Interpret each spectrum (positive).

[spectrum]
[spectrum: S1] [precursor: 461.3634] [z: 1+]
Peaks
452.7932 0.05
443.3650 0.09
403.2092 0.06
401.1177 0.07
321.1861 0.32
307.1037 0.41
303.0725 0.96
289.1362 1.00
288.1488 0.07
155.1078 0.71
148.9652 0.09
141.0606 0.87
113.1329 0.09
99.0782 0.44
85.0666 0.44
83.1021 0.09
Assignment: Ion formula probably C29H49O4+. This scan alone may not settle the call. Much of the strong signal is not assigned to this ion. Retention time: 25.9 min.

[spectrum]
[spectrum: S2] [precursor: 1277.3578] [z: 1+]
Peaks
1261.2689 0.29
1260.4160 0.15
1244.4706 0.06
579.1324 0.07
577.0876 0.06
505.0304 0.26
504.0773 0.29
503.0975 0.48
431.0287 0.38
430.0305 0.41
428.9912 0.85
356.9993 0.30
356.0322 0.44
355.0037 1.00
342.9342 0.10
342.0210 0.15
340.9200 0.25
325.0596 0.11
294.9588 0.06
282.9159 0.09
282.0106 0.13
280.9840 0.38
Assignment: Reads as siloxane background ion. This scan alone may not settle the call. Estimated probability 0.93. Retention time: 26.1 min.

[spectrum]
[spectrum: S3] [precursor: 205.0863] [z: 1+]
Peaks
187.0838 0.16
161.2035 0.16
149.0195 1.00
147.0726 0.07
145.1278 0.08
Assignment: Ion formula probably C12H13O3+. This scan alone may not settle the call. Much of the strong signal is not assigned to this ion. Retention time: 26.1 min.

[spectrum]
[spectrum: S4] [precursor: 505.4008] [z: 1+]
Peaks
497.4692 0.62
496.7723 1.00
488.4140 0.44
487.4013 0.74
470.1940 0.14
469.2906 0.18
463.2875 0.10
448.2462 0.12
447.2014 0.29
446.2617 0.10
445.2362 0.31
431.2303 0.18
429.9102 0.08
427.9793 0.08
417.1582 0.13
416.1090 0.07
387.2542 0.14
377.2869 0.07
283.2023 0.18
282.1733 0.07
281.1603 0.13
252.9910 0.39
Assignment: Reads as siloxane background ion. This scan alone may not settle the call. Estimated probability 0.93. Retention time: 26.2 min.

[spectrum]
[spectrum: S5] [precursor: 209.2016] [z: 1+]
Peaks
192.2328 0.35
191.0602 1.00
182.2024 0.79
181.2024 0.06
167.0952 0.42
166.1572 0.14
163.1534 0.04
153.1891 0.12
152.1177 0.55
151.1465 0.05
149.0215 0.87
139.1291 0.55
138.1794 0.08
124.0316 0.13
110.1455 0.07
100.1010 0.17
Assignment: Composition C13H25N2+; not identified further. This scan alone may not settle the call. Retention time: 26.2 min.

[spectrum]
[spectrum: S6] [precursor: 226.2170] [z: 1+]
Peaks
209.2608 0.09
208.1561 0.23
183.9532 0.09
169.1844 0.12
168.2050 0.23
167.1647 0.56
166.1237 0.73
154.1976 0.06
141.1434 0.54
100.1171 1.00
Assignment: Ion formula probably C14H28NO+. This scan alone may not settle the call. Retention time: 26.3 min.

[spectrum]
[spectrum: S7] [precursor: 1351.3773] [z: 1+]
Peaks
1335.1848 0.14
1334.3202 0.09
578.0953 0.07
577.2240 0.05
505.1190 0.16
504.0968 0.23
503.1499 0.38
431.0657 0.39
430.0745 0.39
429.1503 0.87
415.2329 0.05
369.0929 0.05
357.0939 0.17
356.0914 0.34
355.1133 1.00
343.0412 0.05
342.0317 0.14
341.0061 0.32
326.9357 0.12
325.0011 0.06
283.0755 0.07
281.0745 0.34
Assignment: Reads as siloxane background ion. This scan alone may not settle the call. Estimated probability 0.93. Retention time: 26.4 min.

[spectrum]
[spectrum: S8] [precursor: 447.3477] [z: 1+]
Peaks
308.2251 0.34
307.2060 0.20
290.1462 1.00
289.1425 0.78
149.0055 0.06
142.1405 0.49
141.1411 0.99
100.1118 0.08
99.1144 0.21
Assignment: Ion formula probably C28H47O4+. This scan alone may not settle the call. Much of the strong signal is not assigned to this ion. Retention time: 26.6 min.

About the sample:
Instrument: LTQ Velos ETD
Preparation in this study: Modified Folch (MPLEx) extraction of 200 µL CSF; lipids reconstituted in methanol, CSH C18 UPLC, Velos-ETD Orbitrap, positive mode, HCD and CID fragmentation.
Method: lipidomics LC-MS/MS positive mode
Run type: pooled QC
Dataset: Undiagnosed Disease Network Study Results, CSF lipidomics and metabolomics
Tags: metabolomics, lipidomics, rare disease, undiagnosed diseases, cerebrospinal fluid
